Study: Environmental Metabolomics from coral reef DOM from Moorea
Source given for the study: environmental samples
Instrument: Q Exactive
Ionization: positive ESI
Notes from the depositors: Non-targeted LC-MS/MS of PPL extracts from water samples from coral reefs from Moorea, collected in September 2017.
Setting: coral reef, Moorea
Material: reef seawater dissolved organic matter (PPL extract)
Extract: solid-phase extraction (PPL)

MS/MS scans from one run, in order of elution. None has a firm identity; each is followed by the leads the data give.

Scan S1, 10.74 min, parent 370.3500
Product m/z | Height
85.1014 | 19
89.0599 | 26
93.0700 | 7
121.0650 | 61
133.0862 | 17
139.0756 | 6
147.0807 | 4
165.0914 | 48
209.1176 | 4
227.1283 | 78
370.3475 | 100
Small ions: 165.0914 C10H13O2+, 133.0862 C6H13O3+, 121.0650 C8H9O+, 93.0700 C7H9+, 89.0599 C4H9O2+, 85.1014 C6H13+. Possible markers: 133.0862 (polyethylene glycol unit), 89.0599 (polyethylene glycol unit).

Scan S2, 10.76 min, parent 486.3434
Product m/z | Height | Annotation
109.1014 | 14 | C8H13+
145.1015 | 15 | 
157.1016 | 16 | C12H13+
159.1172 | 14 | C12H15+
169.1013 | 15 | C13H13+
183.1171 | 17 | C14H15+
197.1330 | 27 | C15H17+
211.1488 | 16 | C16H19+
253.1955 | 100 | C19H25+
263.1802 | 23 | C20H23+
281.1902 | 63 | 
285.2213 | 26 | 
313.2163 | 84 | 
373.2385 | 62 | C23H33O4+
Best ion formula, uncertain: C26H48NO7+. Confidence 0.54.
Possible structures for C26H44O7 [M+NH4]+ (probability): CCCCCC(=O)OC1C2CCC3C(C)(O)C4CC(O)C(C)(C)C4(O)C(O)CC13CC2(C)O (19%) | not listed (81%)

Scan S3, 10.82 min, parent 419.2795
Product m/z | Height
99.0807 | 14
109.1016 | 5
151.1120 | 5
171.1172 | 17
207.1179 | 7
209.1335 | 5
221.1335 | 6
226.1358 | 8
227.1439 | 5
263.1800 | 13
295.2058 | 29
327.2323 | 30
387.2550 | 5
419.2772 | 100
Small ions: 171.1172 C13H15+, 151.1120 C10H15O+, 109.1016 C8H13+, 99.0807 C6H11O+.

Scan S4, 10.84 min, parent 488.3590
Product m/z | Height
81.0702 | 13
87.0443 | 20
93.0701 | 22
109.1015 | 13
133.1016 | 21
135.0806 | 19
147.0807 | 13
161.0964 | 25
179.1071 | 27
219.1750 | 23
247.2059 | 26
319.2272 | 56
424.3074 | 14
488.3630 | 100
Formula candidates: C26H50NO7+ 0.59. Assuming C26H50NO7+: fragment formulas: 424.3074 C24H42NO5+, 247.2059 C17H27O+, 219.1750 C15H23O+, 179.1071 C11H15O2+, 161.0964 C11H13O+, 147.0807 C10H11O+, 135.0806 C9H11O+, 133.1016 C10H13+, 109.1015 C8H13+, 93.0701 C7H9+, 87.0443 C4H7O2+, 81.0702 C6H9+.

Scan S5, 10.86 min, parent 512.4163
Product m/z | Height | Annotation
85.1014 | 18 | C6H13+
89.0598 | 100 | C4H9O2+
97.1013 | 4 | C7H13+
117.0911 | 6 | C6H13O2+
133.0860 | 55 | C6H13O3+
177.1124 | 17 | C8H17O4+
257.2477 | 8 | C16H33O2+
301.2736 | 5 | 
327.2014 | 8 | C14H31O8+
495.3896 | 12 | C26H55O8+
Likely Dodecylheptaglycol, CCCCCCCCCCCCOCCOCCOCCOCCOCCOCCOCCO or a close isomer (C26H54O8, [M+NH4]+). Confidence 0.70.
Possible structures for C26H54O8 [M+NH4]+ (probability): Dodecylheptaglycol, CCCCCCCCCCCCOCCOCCOCCOCCOCCOCCOCCO (70%) | not listed (30%)

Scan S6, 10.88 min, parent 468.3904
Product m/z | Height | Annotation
85.1014 | 17 | C6H13+
89.0599 | 100 | 
133.0861 | 52 | 
177.1124 | 16 | 
257.2478 | 8 | C16H33O2+
283.1753 | 11 | C12H27O7+
451.3637 | 16 | C24H51O7+
Likely formula C24H50O7 ([M+NH4]+, ion C24H54NO7+). Confidence 0.82.
Possible structures for C24H50O7 [M+NH4]+ (probability): Hexaethylene glycol monododecyl ether, CCCCCCCCCCCCOCCOCCOCCOCCOCCOCCO (38%) | CCCCCCCCCCC(C)OCCOCCOCCOCCOCCOCCO (in silico) (5%) | not listed (57%)

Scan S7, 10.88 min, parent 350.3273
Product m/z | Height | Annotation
85.1014 | 48 | C6H13+
89.0599 | 76 | 
99.1170 | 4 | C7H15+
107.0704 | 5 | C4H11O3+
133.0861 | 23 | 
151.0968 | 100 | C6H15O4+
309.2246 | 4 | 
333.3004 | 23 | C19H41O4+
[M+NH4]+ of C19H40O4; a weak lead is 2-[2-(2-tridecoxyethoxy)ethoxy]ethanol, CCCCCCCCCCCCCOCCOCCOCCO or something close to it. Confidence 0.57.
Possible structures for C19H40O4 [M+NH4]+ (probability): 2-[2-(2-tridecoxyethoxy)ethoxy]ethanol, CCCCCCCCCCCCCOCCOCCOCCO (57%) | not listed (43%)

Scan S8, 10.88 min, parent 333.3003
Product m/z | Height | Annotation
81.0702 | 19 | C6H9+
85.1014 | 53 | C6H13+
89.0599 | 100 | 
95.0857 | 18 | C7H11+
107.0857 | 15 | C8H11+
109.1014 | 34 | C8H13+
123.1170 | 27 | C9H15+
133.0860 | 18 | 
145.1014 | 14 | 
151.0967 | 51 | C6H15O4+
227.1435 | 14 | 
245.1542 | 14 | 
283.2048 | 26 | 
301.2160 | 24 | 
Best ion formula, uncertain: C19H41O4+. Confidence 0.57.
Possible structures for C19H40O4 [M+H]+ (probability): 2-[2-(2-tridecoxyethoxy)ethoxy]ethanol, CCCCCCCCCCCCCOCCOCCOCCO (30%) | 2-[2-(2-tridecan-2-yloxyethoxy)ethoxy]ethanol, CCCCCCCCCCCC(C)OCCOCCOCCO (3%) | not listed (67%)
